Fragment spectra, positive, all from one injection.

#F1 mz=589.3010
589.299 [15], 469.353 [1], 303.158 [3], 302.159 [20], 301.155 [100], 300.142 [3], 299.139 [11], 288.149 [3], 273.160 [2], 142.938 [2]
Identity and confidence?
[M+H]+ of C33H40N4O6; a weak lead is CCC1=C(C)C(=O)NC1=Cc1[nH]c(Cc2[nH]c(CC3=NC(=O)C(C)=C3CC)c(CCC(=O)O)c2C)c(C)c1CCC(=O)O or something close to it. Likely class: Tetrapyrroles and derivatives. Estimated probability 0.51. Elutes at 7.6 min.
Peaks: 589.299 C33H41N4O6+ precursor; 301.155 C17H21N2O3+; 299.139 C17H19N2O3+
Structure candidates for C33H40N4O6 [M+H]+, most likely first: 0.25 CCC1=C(C)C(=Cc2[nH]c(Cc3[nH]c(C=C4NC(=O)C(CC)=C4C)c(C)c3CCC(=O)O)c(CCC(=O)O)c2C)NC1=O; 0.20 CCC1=C(C)C(=Cc2[nH]c(Cc3[nH]c(C=C4NC(=O)C(C)=C4CC)c(C)c3CCC(=O)O)c(CCC(=O)O)c2C)NC1=O; 0.06 CCC1=C(C)C(=O)N=C1Cc1[nH]c(Cc2[nH]c(CC3=NC(=O)C(C)=C3CC)c(C)c2CCC(=O)O)c(CCC(=O)O)c1C; 0.04 CCC1=C(C)C(=O)NC1=Cc1[nH]c(Cc2[nH]c(CC3=NC(=O)C(C)=C3CC)c(CCC(=O)O)c2C)c(C)c1CCC(=O)O; 0.45 something else

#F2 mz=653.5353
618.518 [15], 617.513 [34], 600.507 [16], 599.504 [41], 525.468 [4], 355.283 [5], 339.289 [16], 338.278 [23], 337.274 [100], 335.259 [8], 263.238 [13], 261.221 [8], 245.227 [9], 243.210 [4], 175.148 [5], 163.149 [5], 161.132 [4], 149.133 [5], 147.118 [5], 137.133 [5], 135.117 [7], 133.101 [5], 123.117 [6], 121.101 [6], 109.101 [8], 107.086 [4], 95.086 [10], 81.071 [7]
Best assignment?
Best ion formula, uncertain: C39H73O7+. Elutes at 7.9 min.
Peaks: 617.513 C39H69O5+; 599.504 C39H67O4+; 355.283 C21H39O4+; 339.289 C21H39O3+; 337.274 C21H37O3+; 335.259 C21H35O3+; 263.238 C18H31O+; 261.221 C18H29O+; 245.227 C18H29+; 175.148 C13H19+; 163.149 C12H19+; 149.133 C11H17+; 147.118 C11H15+; 137.133 C10H17+; 135.117 C10H15+; 133.101 C10H13+; 123.117 C9H15+; 121.101 C9H13+; 109.101 C8H13+; 107.086 C8H11+; 95.086 C7H11+; 81.071 C6H9+

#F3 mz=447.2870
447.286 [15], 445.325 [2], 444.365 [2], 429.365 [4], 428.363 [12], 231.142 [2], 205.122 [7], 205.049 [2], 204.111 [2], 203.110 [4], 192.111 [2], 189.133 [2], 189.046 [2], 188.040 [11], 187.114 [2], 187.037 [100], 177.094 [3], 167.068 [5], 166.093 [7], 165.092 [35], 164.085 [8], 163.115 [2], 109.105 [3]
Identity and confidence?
Best ion formula, uncertain: C28H40NaO3+. This scan alone may not settle the call. Estimated probability 0.64. Elutes at 7.5 min.
Peaks: 447.286 C28H40NaO3+ precursor; 205.122 C13H17O2+; 187.037 C9H8NaO3+; 167.068 C7H12NaO3+; 165.092 C10H13O2+

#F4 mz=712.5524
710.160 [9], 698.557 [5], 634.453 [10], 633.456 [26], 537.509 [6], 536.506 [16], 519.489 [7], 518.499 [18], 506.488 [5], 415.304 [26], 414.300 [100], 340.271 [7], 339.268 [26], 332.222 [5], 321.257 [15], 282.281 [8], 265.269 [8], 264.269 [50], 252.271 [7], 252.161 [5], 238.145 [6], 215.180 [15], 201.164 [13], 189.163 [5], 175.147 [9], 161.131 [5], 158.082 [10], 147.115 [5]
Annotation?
Likely formula C44H73NO6 ([M+H]+, ion C44H74NO6+). Estimated probability 0.83. Elutes at 8.5 min.
Peaks: 536.506 C34H66NO3+; 414.300 C26H40NO3+; 339.268 C24H35O+; 332.222 C20H30NO3+; 321.257 C24H33+; 282.281 C18H36NO+; 264.269 C18H34N+; 252.161 C14H22NO3+; 238.145 C13H20NO3+; 215.180 C16H23+; 201.164 C15H21+; 189.163 C14H21+; 158.082 C7H12NO3+
Structure candidates for C44H73NO6 [M+H]+, most likely first: 0.47 CCCCCC=CCC=CCCCCCCCC(=O)OC1CCC2(C)C(CCC3C2CC(O)C2(C)C(C(C)CCC(=O)NCC(=O)O)CCC32)C1; 0.05 CCCCCC=CCC=CCCCCCCCC(=O)OC1CCC2(C)C(C1)CC(O)C1C2CCC2(C)C(C(C)CCC(=O)NCC(=O)O)CCC12 (in silico); 0.48 something else

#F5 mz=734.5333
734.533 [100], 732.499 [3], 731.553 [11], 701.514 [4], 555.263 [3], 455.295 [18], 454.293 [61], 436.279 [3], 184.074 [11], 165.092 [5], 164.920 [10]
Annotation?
Best ion formula, uncertain: C44H73NNaO6+. This scan alone may not settle the call. Estimated probability 0.70. Elutes at 8.5 min.
Peaks: 734.533 C44H73NNaO6+ precursor; 184.074 C10H11NNaO+; 165.092 C10H13O2+

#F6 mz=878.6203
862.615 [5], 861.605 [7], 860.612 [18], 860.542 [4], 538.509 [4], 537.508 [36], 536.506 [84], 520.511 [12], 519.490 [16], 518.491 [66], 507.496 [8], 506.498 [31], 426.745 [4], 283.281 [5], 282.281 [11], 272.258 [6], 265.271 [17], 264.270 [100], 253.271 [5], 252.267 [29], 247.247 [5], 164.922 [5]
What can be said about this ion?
Tentatively the lipid Hex2Cer 34:1;O3 (C46H87NO14, [M+H]+). Estimated probability 0.89. Elutes at 8.1 min.
Peaks: 860.612 C46H86NO13+; 536.506 C34H66NO3+; 520.511 C34H66NO2+; 518.491 C34H64NO2+; 282.281 C18H36NO+; 272.258 C16H34NO2+; 264.270 C18H34N+

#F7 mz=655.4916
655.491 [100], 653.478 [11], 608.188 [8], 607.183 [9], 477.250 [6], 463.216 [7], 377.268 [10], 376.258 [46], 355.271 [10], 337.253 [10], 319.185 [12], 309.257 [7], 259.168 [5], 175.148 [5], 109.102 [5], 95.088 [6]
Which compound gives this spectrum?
Best ion formula, uncertain: C39H68NaO6+. Another ion of the same compound would help confirm this. Estimated probability 0.84. Elutes at 8.3 min.
Peaks: 655.491 C39H68NaO6+ precursor; 337.253 C24H33O+; 259.168 C15H24NaO2+; 175.148 C13H19+

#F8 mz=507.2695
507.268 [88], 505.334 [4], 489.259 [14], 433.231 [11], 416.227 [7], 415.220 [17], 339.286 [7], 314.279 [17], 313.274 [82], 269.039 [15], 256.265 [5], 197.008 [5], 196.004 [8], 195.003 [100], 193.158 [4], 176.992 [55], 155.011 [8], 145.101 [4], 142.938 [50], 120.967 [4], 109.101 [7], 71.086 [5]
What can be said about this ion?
Likely the lipid LPG 16:0 (C22H45O9P, [M+Na]+). Estimated probability 0.81. Elutes at 7.4 min.
Peaks: 507.268 C22H45NaO9P+ precursor; 489.259 C22H43NaO8P+; 433.231 C19H39NaO7P+; 415.220 C19H37NaO6P+; 339.286 C19H40NaO3+; 313.274 C19H37O3+; 195.003 C3H9NaO6P+; 176.992 C3H7NaO5P+; 145.101 C11H13+; 109.101 C8H13+; 71.086 C5H11+

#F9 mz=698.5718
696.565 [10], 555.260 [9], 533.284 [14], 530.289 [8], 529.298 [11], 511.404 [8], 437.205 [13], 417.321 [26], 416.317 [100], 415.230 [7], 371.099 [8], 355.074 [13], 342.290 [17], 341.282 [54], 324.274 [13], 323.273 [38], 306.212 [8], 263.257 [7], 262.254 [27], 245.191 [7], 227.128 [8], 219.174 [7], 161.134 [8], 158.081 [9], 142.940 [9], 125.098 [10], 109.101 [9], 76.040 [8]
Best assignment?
Best ion formula, uncertain: C44H76NO5+. This scan alone may not settle the call. Elutes at 8.2 min.

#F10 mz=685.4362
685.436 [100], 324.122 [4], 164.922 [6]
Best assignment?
Composition C42H63NaO4P+; not identified further. Another ion of the same compound would help confirm this. Elutes at 7.4 min.

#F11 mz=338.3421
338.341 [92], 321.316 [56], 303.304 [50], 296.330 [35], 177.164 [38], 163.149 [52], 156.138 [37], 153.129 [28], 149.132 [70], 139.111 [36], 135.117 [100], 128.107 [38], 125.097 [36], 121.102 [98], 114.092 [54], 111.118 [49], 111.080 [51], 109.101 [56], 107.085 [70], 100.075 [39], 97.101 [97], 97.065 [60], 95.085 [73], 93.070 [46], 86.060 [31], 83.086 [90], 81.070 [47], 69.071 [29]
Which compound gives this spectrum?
Likely formula C22H43NO ([M+H]+, ion C22H44NO+). Likely class: Fatty Acyls. Estimated probability 0.97. Elutes at 7.9 min.
Peaks: 338.341 C22H44NO+ precursor; 321.316 C22H41O+; 303.304 C22H39+; 296.330 C20H42N+; 177.164 C13H21+; 163.149 C12H19+; 156.138 C9H18NO+; 149.132 C11H17+; 139.111 C9H15O+; 135.117 C10H15+; 128.107 C7H14NO+; 125.097 C8H13O+; 121.102 C9H13+; 114.092 C6H12NO+; 111.118 C8H15+; 111.080 C7H11O+; 109.101 C8H13+; 107.085 C8H11+; 100.075 C5H10NO+; 97.101 C7H13+; 97.065 C6H9O+; 95.085 C7H11+; 93.070 C7H9+; 86.060 C4H8NO+; 83.086 C6H11+; 81.070 C6H9+; 69.071 C5H9+

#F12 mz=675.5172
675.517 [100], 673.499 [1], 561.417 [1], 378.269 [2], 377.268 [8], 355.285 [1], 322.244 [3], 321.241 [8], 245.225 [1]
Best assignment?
Best ion formula, uncertain: C39H72NaO7+. Estimated probability 0.50. Elutes at 7.9 min.
Peaks: 675.517 C39H72NaO7+ precursor; 561.417 C32H58NaO6+

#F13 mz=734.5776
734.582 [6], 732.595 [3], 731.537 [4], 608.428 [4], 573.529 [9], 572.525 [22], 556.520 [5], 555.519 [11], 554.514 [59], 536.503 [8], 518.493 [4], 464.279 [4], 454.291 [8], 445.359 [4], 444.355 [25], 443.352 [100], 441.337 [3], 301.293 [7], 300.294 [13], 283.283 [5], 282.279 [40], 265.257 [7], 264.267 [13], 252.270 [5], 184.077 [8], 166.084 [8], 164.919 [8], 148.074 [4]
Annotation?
Composition C40H80NO10+; not identified further. Elutes at 8.1 min.

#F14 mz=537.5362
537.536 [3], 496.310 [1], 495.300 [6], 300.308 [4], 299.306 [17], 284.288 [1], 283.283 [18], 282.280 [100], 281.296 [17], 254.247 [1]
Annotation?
[M+H]+ of C34H68N2O2; a weak lead is N-[2-(hexadecanoylamino)ethyl]hexadecanamide, CCCCCCCCCCCCCCCC(=O)NCCNC(=O)CCCCCCCCCCCCCCC or something close to it. Likely class: Fatty Acyls. Estimated probability 0.68. Elutes at 7.9 min.
Peaks: 537.536 C34H69N2O2+ precursor; 299.306 C18H39N2O+; 282.280 C18H36NO+; 281.296 C18H37N2+
Structure candidates for C34H68N2O2 [M+H]+, most likely first: 0.68 N-[2-(hexadecanoylamino)ethyl]hexadecanamide, CCCCCCCCCCCCCCCC(=O)NCCNC(=O)CCCCCCCCCCCCCCC; 0.32 something else

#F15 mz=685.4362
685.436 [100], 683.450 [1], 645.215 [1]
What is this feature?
Composition C42H63NaO4P+; not identified further. Another ion of the same compound would help confirm this. Elutes at 7.6 min.

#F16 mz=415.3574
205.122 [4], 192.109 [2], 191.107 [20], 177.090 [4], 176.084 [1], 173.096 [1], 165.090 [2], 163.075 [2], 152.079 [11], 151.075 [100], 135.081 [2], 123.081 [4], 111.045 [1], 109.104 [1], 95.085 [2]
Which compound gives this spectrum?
Likely formula C28H46O2 ([M+H]+, ion C28H47O2+). Likely class: Prenol lipids. Estimated probability 0.70. Elutes at 7.2 min.
Peaks: 205.122 C13H17O2+; 191.107 C12H15O2+; 177.090 C11H13O2+; 151.075 C9H11O2+; 123.081 C8H11O+
Structure candidates for C28H46O2 [M+H]+, most likely first: 0.28 CC(C)=CCCC(C)CCCC(C)CCCC1(C)CCc2cc(O)c(C)c(C)c2O1; 0.13 CC(C)=CCCC(C)CCCC(C)CCCC1(C)CCc2c(C)c(O)cc(C)c2O1; 0.59 something else

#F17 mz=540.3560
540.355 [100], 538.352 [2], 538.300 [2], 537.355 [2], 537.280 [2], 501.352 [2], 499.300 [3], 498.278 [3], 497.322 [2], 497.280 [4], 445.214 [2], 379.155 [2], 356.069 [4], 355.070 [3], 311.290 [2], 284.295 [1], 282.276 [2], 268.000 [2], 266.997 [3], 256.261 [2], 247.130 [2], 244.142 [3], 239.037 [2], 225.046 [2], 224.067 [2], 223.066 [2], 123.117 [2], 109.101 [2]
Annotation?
Fragments with one fitting formula: 123.117 C9H15+, 109.101 C8H13+. Elutes at 7.1 min.

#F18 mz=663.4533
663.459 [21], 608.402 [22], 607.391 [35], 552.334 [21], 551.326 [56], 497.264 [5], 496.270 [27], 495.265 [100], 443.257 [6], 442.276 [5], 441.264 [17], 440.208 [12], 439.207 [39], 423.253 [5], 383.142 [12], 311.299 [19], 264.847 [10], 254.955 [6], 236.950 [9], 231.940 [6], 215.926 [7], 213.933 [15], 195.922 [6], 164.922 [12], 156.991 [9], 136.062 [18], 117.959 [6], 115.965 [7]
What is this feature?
[M+H]+ of C42H63O4P, probably Tris(2,4-di-tert-butylphenyl)phosphate, CC(C)(C)c1ccc(OP(=O)(Oc2ccc(C(C)(C)C)cc2C(C)(C)C)Oc2ccc(C(C)(C)C)cc2C(C)(C)C)c(C(C)(C)C)c1. Likely class: Organic phosphoric acids and derivatives. Estimated probability 0.80. Elutes at 7.4 min.
Peaks: 663.459 C42H64O4P+ precursor; 608.402 C38H57O4P+•; 607.391 C38H56O4P+; 552.334 C34H49O4P+•; 551.326 C34H48O4P+; 495.265 C30H40O4P+; 439.207 C26H32O4P+; 383.142 C22H24O4P+
Structure candidates for C42H63O4P [M+H]+, most likely first: 0.80 Tris(2,4-di-tert-butylphenyl)phosphate, CC(C)(C)c1ccc(OP(=O)(Oc2ccc(C(C)(C)C)cc2C(C)(C)C)Oc2ccc(C(C)(C)C)cc2C(C)(C)C)c(C(C)(C)C)c1; 0.20 something else

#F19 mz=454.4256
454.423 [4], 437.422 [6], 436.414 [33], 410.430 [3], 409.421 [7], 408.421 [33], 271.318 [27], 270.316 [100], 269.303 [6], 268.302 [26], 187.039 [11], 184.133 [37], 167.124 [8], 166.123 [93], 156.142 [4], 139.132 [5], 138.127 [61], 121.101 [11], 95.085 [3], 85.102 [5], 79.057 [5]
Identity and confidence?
[M+H]+ of C28H55NO3; a weak lead is 10-(octadecylamino)-10-oxodecanoic acid, CCCCCCCCCCCCCCCCCCNC(=O)CCCCCCCCC(=O)O or something close to it. Likely class: Fatty Acyls. Estimated probability 0.69. Elutes at 7.9 min.
Peaks: 454.423 C28H56NO3+ precursor; 436.414 C28H54NO2+; 408.421 C27H54NO+; 270.316 C18H40N+; 268.302 C18H38N+; 184.133 C10H18NO2+; 166.123 C10H16NO+; 138.127 C9H16N+; 121.101 C9H13+; 85.102 C6H13+
Structure candidates for C28H55NO3 [M+H]+, most likely first: 0.69 10-(octadecylamino)-10-oxodecanoic acid, CCCCCCCCCCCCCCCCCCNC(=O)CCCCCCCCC(=O)O; 0.31 something else
